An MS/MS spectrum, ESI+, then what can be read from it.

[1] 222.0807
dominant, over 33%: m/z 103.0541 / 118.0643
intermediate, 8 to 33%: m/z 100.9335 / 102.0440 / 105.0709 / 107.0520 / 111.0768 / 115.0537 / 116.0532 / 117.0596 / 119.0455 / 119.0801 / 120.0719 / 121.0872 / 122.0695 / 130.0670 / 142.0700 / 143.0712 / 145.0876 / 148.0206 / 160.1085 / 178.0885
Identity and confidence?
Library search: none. No formula scored well. Fragments with one fitting formula: 143.0712 C7H11O3+, 115.0537 C9H7+, 105.0709 C8H9+, 103.0541 C8H7+. Eluted at 8.7 min.

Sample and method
Listed for the study as a whole: rat, mouse
MS platform: 6530 QTOF/MS
Preparation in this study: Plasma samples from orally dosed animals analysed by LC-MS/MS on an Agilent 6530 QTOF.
Time: 1 h
Material: plasma
Study: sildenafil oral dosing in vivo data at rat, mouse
Tags: sildenafil, in vivo, oral dosing, rat, mouse
Repository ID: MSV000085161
